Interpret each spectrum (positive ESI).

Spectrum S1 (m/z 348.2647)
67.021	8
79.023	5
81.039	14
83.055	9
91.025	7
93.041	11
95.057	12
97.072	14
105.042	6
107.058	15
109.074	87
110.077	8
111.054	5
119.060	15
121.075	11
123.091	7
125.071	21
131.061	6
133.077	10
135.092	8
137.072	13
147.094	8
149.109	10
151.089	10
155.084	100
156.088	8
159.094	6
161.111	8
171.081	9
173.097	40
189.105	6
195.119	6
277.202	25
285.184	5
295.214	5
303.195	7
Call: Small ions: 135.092 C8H11N2+, 123.091 C7H11N2+, 121.075 C7H9N2+, 119.060 C7H7N2+. No formula scored well. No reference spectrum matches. Observed at 3.8 min.

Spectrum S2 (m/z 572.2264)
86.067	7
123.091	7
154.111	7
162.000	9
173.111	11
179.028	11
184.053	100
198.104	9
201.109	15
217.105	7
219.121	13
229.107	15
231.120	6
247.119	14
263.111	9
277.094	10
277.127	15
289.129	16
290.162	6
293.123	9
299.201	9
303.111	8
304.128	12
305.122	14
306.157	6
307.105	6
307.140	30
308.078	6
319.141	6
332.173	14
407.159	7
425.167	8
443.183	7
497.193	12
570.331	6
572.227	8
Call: Losses from the precursor: C2H5NO2 to 497.193. Small ions: 123.091 C7H11N2+. No formula scored well. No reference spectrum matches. Observed at 3.3 min.

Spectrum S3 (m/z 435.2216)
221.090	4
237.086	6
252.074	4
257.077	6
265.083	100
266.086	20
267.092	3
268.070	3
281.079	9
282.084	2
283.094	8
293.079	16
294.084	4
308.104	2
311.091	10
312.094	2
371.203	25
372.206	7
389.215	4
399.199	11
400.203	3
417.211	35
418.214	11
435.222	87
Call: Losses from the precursor: H2O to 417.211, 2 H2O to 399.199, CH2O2 + H2O to 371.203. Tentative formulas, best first: C19H32N4NaO6+ 0.11. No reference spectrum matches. Observed at 3.4 min.

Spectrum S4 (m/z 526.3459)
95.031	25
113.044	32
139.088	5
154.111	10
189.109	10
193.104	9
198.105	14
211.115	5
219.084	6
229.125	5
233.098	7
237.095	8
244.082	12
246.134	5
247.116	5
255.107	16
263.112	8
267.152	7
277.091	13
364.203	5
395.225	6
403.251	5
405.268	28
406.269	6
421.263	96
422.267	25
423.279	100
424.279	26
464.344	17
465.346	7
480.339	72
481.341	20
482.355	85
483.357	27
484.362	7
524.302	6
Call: Losses from the precursor: CO2 to 482.355, CH2O2 to 480.339. No formula scored well. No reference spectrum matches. Observed at 3.4 min.

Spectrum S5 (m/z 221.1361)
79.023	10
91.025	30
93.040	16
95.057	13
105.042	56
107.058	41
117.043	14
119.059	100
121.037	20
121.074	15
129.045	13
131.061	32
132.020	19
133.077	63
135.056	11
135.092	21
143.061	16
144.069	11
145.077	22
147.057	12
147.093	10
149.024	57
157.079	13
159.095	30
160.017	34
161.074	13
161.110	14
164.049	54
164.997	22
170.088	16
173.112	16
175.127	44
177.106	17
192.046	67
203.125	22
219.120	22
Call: Losses from the precursor: H2O to 203.125. No formula scored well. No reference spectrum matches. Observed at 3.6 min.

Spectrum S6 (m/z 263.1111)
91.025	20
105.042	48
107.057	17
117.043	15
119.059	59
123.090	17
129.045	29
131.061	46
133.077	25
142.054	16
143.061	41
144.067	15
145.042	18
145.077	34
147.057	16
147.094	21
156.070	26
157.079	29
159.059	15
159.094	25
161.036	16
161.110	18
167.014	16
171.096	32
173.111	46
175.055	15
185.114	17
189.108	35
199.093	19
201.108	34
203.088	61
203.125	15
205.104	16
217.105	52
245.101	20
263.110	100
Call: Losses from the precursor: CH2O2 to 217.105, C2H4O2 to 203.088. No formula scored well. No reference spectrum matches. Observed at 3.5 min.

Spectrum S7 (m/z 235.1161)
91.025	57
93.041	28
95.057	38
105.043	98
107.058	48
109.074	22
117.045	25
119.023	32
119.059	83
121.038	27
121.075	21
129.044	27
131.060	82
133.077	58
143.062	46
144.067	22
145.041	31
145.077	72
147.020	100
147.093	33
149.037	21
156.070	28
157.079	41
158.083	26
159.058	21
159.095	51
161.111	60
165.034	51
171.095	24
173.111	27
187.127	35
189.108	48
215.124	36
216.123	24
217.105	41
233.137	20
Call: Losses from the precursor: H2O to 217.105. Small ions: 121.075 C7H9N2+. No formula scored well. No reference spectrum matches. Observed at 3.6 min.

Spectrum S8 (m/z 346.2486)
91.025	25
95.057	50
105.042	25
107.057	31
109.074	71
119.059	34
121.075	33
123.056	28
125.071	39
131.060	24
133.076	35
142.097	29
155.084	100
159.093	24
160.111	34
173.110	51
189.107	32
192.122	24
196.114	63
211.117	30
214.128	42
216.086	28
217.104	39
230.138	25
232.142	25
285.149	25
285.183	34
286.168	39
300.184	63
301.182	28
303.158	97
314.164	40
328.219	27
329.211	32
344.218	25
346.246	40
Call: Small ions: 142.097 C6H12N3O+, 123.056 C6H7N2O+. No formula scored well. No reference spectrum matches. Observed at 3.4 min.

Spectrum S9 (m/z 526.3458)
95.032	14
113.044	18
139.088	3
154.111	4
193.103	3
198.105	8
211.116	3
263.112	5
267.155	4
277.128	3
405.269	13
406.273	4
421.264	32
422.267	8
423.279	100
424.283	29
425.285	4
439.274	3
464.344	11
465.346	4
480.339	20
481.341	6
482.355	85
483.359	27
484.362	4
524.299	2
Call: Losses from the precursor: CO2 to 482.355, CH2O2 to 480.339. No formula scored well. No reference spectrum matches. Observed at 3.3 min.

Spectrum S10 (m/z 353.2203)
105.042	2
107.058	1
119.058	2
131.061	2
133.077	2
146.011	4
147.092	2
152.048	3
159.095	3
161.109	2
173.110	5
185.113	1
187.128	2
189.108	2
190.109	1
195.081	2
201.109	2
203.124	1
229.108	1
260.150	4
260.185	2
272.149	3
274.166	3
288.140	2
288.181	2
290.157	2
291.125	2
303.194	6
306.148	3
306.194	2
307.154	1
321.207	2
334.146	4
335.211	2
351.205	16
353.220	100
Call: Tentative composition C20H30N2NaO2+. This scan alone may not settle the call. Observed at 3.8 min.

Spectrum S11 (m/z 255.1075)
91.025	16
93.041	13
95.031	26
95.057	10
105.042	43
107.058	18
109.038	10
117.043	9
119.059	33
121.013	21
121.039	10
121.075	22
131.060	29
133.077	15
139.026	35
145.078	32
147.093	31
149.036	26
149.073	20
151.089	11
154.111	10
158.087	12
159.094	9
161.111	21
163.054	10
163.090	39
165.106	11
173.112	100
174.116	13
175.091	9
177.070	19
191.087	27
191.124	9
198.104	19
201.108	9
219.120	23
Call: Small ions: 121.075 C7H9N2+. No formula scored well. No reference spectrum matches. Observed at 3.4 min.

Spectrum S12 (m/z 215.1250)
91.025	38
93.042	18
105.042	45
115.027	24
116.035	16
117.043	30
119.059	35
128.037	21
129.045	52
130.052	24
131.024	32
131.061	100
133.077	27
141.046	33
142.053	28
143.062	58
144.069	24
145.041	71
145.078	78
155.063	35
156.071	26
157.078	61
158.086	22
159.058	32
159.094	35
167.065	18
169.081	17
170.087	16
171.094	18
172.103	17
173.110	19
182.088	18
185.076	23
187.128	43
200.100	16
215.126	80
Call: No formula scored well. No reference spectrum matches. Observed at 3.7 min.

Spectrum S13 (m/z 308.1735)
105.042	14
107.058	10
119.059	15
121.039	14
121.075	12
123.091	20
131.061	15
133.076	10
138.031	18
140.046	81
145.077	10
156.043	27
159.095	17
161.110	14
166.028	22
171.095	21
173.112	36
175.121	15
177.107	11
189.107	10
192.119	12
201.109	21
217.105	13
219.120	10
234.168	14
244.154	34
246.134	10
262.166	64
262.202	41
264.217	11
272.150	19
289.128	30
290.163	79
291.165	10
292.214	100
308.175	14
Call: Losses from the precursor: H2O to 290.163. Small ions: 123.091 C7H11N2+. No formula scored well. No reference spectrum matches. Observed at 3.5 min.

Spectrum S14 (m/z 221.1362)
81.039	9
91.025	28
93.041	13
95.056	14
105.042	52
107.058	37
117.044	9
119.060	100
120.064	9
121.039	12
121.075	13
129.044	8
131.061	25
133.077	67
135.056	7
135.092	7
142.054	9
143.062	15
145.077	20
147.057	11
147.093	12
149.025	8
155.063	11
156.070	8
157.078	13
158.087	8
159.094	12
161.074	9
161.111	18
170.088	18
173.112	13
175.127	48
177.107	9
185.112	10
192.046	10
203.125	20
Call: Losses from the precursor: H2O to 203.125. No formula scored well. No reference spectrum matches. Observed at 3.6 min.

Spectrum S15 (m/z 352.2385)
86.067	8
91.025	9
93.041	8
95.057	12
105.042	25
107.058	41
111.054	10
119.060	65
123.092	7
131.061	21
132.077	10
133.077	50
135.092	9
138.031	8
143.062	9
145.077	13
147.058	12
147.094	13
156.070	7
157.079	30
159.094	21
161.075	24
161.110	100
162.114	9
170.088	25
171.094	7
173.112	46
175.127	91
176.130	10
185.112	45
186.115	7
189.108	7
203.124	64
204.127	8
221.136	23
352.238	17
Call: Small ions: 123.092 C7H11N2+, 119.060 C7H7N2+. No formula scored well. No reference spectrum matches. Observed at 3.5 min.

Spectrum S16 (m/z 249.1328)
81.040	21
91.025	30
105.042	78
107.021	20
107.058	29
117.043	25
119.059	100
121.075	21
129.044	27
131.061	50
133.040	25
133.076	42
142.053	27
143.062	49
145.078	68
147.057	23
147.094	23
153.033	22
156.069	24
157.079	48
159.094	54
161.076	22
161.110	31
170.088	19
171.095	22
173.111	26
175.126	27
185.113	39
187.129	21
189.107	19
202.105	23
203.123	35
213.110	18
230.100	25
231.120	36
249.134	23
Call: Small ions: 129.044 C8H5N2+, 121.075 C7H9N2+. No formula scored well. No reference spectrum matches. Observed at 3.4 min.

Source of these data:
Study organism: Several mushrooms species
Instrument: impact HD
Study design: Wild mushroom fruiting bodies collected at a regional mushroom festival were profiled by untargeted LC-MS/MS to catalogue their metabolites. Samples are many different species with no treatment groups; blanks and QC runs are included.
Run details: setting: wild collected, mushroom festival, rural; extract: methanol; material: mushroom fruiting body tissue
Study: Mount Pisgah Mushrooms 2019 Samples
MassIVE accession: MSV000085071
